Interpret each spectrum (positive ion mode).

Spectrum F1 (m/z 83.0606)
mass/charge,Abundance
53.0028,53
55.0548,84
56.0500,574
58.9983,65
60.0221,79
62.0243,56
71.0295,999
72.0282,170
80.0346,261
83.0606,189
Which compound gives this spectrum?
Precursor loses HCN to 56.0500. Composition C4H7N2+; not identified further. A better scan would help confirm this. Much of the strong signal is not assigned to this ion. Retention time: 0.8 min.

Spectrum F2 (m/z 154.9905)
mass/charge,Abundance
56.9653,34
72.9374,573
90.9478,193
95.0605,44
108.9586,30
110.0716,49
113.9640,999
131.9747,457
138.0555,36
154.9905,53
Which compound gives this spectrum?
Likely inorganic or metal-containing ion. Retention time: 0.9 min.

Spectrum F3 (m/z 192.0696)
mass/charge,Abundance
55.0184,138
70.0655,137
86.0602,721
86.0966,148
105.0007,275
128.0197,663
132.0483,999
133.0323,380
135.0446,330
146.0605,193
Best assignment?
Precursor loses C2H4O2 to 132.0483. Assigned ions: 133.0323 C5H9O2S+, 132.0483 C5H10NOS+, 105.0007 C3H5O2S+, 86.0602 C4H8NO+. [M+H]+ of C7H13NO3S, probably 3-(2-acetamidoethylsulfanyl)propanoic acid, CC(=O)NCCSCCC(=O)O. Retention time: 0.9 min.
Candidates for C7H13NO3S [M+H]+, with the chance of each: 3-(2-acetamidoethylsulfanyl)propanoic acid, CC(=O)NCCSCCC(=O)O 0.73; something else 0.27

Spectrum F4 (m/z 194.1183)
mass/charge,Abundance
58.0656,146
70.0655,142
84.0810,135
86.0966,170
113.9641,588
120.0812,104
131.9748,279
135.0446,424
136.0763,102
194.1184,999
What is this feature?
Precursor loses C3H9N to 135.0446. Ion C11H16NO2+, likely [M+H]+ of C11H15NO2; structure open. Retention time: 0.9 min.

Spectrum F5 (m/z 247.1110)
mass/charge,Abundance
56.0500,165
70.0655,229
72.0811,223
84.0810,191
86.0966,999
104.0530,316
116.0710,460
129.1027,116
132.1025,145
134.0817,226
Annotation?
Assigned ions: 134.0817 C5H12NO3+, 116.0710 C5H10NO2+, 104.0530 C4H10NS+, 86.0966 C5H12N+, 72.0811 C4H10N+, 70.0655 C4H8N+. Likely Methionylproline, CSCCC(N)C(=O)N1CCCC1C(=O)O or a close isomer (C10H18N2O3S, [M+H]+). Likely class: Carboxylic acids and derivatives. Retention time: 0.9 min.
Candidates for C10H18N2O3S [M+H]+, with the chance of each: Methionylproline, CSCCC(N)C(=O)N1CCCC1C(=O)O 0.73; something else 0.27

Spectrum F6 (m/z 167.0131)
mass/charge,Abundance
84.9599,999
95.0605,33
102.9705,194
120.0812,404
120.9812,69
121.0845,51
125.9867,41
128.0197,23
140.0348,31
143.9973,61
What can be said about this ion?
Reads as calcium adduct ion (CaC5H7N2O2+). Retention time: 0.9 min.

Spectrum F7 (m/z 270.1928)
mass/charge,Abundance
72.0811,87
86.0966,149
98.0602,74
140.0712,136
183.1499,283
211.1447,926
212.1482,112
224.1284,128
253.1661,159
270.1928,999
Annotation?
Precursor loses NH3 to 253.1661. [M+H]+ of C12H23N5O2; a weak lead is cyclo(L-Leu-Arg), CC(C)CC1NC(=O)C(CCCNC(=N)N)NC1=O or something close to it. Likely class: Carboxylic acids and derivatives. Retention time: 0.9 min.
Candidates for C12H23N5O2 [M+H]+, with the chance of each: cyclo(L-Leu-Arg), CC(C)CC1NC(=O)C(CCCNC(=N)N)NC1=O 0.36; CCC(C)C1NC(=O)C(CCCNC(=N)N)NC1=O (in silico) 0.08; something else 0.56

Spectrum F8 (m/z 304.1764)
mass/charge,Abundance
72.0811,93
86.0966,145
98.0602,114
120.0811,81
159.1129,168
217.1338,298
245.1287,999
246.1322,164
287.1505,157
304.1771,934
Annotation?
Precursor loses NH3 to 287.1505. Assigned ions: 287.1505 C15H19N4O2+, 245.1287 C14H17N2O2+, 217.1338 C13H17N2O+, 159.1129 C7H15N2O2+, 98.0602 C5H8NO+, 86.0966 C5H12N+. Likely N=C(N)NCCCC1NC(=O)C(Cc2ccccc2)NC1=O or a close isomer (C15H21N5O2, [M+H]+). Likely class: Carboxylic acids and derivatives. Retention time: 1.0 min.
Candidates for C15H21N5O2 [M+H]+, with the chance of each: N=C(N)NCCCC1NC(=O)C(Cc2ccccc2)NC1=O 0.75; something else 0.25

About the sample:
Organism or sample type: Mus musculus
Instrument: Q Exactive
Study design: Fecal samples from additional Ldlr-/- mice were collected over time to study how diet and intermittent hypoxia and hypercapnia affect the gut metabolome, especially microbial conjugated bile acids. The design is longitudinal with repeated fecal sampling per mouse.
Preparation in this study: Fecal extracts analysed by untargeted LC-MS/MS on a Q Exactive; raw data converted to mzXML and processed with GNPS and MZmine feature detection.
Material: feces
Dataset: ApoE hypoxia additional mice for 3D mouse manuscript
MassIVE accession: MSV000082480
